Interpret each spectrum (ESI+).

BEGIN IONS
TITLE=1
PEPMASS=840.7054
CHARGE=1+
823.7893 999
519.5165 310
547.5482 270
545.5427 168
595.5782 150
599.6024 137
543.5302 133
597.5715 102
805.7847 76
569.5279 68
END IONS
Ion formula probably C53H94NO6+. A better scan would help confirm this. It comes off at 1559 s.

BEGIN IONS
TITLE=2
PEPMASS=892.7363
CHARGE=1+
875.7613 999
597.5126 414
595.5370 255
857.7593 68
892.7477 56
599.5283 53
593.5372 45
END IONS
Ion formula probably C57H98NO6+. Some main peaks are unassigned, so the spectrum may be mixed. It comes off at 1561 s.

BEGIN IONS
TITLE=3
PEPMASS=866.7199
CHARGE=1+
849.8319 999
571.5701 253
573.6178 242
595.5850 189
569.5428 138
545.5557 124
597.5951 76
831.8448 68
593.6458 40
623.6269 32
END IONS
Ion formula probably C55H96NO6+. Some main peaks are unassigned, so the spectrum may be mixed. It comes off at 1563 s.

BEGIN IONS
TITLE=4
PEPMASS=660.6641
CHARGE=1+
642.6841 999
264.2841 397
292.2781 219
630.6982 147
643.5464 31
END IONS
The ion is C44H86NO2+. A better scan would help confirm this. Some main peaks are unassigned, so the spectrum may be mixed. It comes off at 1567 s.

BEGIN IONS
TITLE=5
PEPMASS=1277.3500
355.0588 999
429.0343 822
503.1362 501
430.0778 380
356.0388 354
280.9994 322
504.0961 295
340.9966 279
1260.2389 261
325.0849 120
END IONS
Likely siloxane background ion. A better scan would help confirm this. It comes off at 1569 s.

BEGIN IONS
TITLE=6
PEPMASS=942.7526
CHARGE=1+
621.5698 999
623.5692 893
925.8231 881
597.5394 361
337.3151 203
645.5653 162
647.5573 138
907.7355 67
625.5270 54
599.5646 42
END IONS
Ion formula probably C61H100NO6+. It comes off at 1570 s.

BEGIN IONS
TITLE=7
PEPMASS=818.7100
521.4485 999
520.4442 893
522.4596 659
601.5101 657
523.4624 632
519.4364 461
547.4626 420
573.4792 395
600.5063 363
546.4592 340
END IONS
Ion formula probably C51H94NO6+. What was isolated is the M+2 isotope of that ion. It comes off at 1577 s.

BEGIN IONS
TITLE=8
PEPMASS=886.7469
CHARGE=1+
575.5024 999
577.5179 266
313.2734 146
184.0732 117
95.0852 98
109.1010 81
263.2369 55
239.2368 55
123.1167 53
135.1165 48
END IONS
C55H100NO7+; most likely C55H96O7 as [M+NH4]+. No structure assigned. Class: Glycerolipids. It comes off at 1584 s.
Peak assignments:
95.0852 C7H11+
109.1010 C8H13+
123.1167 C9H15+
135.1165 C10H15+
184.0732 C9H12O4+•
239.2368 C16H31O+
263.2369 C18H31O+
313.2734 C19H37O3+
575.5024 C37H67O4+
577.5179 C37H69O4+

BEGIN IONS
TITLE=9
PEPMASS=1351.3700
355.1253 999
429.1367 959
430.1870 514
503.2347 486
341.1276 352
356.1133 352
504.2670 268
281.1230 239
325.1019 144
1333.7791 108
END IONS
Likely siloxane background ion. A better scan would help confirm this. It comes off at 1589 s.

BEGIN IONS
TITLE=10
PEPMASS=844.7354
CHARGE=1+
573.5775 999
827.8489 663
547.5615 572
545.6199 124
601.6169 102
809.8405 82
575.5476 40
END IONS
Ion formula probably C53H98NO6+. It comes off at 1602 s.

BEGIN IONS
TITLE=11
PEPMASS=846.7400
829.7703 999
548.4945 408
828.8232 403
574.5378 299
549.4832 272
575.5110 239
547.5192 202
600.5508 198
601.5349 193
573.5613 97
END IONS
Ion formula probably C53H98NO6+. What was isolated is the M+2 isotope of that ion. It comes off at 1605 s.

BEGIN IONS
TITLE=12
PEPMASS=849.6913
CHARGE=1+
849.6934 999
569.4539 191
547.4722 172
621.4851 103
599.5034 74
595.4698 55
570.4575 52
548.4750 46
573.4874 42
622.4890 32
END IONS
Ion formula probably C53H94NaO6+. It comes off at 1607 s.
Peak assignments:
547.4722 C35H63O4+
573.4874 C37H65O4+
599.5034 C39H67O4+
621.4851 C39H66NaO4+
849.6934 C53H94NaO6+ precursor

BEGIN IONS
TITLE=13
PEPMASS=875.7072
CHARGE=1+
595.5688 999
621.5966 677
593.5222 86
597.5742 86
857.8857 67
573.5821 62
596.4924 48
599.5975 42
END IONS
The ion is C55H96NaO6+. A better scan would help confirm this. It comes off at 1609 s.

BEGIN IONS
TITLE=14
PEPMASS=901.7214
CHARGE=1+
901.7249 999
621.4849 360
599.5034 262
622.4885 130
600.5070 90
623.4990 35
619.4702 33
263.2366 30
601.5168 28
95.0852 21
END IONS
Ion formula probably C57H98NaO6+. It comes off at 1613 s.
Peak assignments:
95.0852 C7H11+
263.2366 C18H31O+
599.5034 C39H67O4+
623.4990 C39H68NaO4+
901.7249 C57H98NaO6+ precursor

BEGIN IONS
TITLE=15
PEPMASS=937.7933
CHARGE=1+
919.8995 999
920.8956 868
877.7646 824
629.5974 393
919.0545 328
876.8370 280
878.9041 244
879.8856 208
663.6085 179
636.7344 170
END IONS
Ion formula probably C59H105N2O6+. This ion alone may not settle the call. It comes off at 1615 s.

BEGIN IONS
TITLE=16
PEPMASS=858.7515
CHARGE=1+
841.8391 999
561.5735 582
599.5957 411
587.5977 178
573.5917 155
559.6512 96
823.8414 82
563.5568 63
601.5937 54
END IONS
The ion is C54H100NO6+. A better scan would help confirm this. It comes off at 1622 s.

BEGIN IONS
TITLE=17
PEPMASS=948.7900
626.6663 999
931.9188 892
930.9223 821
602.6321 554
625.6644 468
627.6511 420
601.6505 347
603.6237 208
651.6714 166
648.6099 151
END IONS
Ion formula probably C61H104NO6+. What was isolated is the M+2 isotope of that ion. It comes off at 1624 s.

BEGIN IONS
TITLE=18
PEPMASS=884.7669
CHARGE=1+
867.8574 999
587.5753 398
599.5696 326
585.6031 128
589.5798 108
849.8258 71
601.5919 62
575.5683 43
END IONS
Ion formula probably C56H102NO6+. A better scan would help confirm this. Some main peaks are unassigned, so the spectrum may be mixed. It comes off at 1627 s.

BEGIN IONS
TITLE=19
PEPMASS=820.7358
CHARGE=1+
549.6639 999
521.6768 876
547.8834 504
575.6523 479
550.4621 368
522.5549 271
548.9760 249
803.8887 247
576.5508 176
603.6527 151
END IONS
The ion is C51H98NO6+. A better scan would help confirm this. It comes off at 1629 s.

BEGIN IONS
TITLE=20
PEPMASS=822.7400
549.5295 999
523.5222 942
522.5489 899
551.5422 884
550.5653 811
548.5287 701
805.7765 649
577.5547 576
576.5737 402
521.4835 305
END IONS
Ion formula probably C51H98NO6+. What was isolated is the M+2 isotope of that ion. It comes off at 1632 s.

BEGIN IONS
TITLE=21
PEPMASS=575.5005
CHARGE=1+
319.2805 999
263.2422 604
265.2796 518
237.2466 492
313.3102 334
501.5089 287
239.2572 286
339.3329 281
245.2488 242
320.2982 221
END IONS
Ion formula probably C37H67O4+. A better scan would help confirm this. It comes off at 1635 s.

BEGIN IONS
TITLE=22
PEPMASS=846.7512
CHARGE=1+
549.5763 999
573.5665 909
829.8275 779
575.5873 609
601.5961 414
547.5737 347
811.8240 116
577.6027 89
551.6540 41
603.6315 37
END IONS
Ion formula probably C53H100NO6+. It comes off at 1640 s.

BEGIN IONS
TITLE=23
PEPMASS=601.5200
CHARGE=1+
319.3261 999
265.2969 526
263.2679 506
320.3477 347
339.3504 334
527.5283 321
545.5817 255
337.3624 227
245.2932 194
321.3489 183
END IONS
Ion formula probably C39H69O4+. A better scan would help confirm this. It comes off at 1642 s.

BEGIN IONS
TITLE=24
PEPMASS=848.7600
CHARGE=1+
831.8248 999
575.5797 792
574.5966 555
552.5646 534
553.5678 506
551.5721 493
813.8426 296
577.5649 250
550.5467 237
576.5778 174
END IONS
Ion formula probably C53H100NO6+. What was isolated is the M+2 isotope of that ion. It comes off at 1647 s.

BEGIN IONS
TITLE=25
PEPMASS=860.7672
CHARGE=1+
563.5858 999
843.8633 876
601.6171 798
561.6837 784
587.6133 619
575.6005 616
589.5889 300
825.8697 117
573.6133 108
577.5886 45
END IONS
The ion is C54H102NO6+. A better scan would help confirm this. It comes off at 1649 s.

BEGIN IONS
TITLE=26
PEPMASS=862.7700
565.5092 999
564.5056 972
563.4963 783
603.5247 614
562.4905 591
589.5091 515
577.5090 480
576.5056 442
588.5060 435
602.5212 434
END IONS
Ion formula probably C54H102NO6+. What was isolated is the M+2 isotope of that ion. It comes off at 1653 s.

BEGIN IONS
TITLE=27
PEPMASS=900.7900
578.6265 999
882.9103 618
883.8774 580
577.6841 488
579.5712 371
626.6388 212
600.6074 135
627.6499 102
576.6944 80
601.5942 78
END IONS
Ion formula probably C57H104NO6+. What was isolated is the M+2 isotope of that ion. It comes off at 1657 s.

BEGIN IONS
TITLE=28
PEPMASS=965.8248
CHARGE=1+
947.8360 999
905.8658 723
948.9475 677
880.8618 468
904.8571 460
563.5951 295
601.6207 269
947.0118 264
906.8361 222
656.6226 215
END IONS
Ion formula probably C61H109N2O6+. This ion alone may not settle the call. It comes off at 1657 s.

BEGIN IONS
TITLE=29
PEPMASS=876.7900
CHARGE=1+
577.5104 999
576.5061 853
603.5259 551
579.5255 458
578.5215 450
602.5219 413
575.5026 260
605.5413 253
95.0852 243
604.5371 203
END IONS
Ion formula probably C55H104NO6+. What was isolated is the M+2 isotope of that ion. It comes off at 1662 s.

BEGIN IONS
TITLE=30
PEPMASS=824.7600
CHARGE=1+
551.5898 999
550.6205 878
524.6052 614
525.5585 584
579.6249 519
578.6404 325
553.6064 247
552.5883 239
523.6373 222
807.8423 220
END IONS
Ion formula probably C51H100NO6+. What was isolated is the M+2 isotope of that ion. It comes off at 1663 s.

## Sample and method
Mass spectrometer: LTQ Velos ETD
Preparation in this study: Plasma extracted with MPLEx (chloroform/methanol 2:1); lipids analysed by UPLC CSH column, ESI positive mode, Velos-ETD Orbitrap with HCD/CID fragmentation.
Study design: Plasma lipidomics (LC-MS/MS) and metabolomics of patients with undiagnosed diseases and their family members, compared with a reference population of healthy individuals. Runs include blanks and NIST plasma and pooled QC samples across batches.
Method: LC-MS/MS lipidomics, positive mode
Run type: pooled QC
Study: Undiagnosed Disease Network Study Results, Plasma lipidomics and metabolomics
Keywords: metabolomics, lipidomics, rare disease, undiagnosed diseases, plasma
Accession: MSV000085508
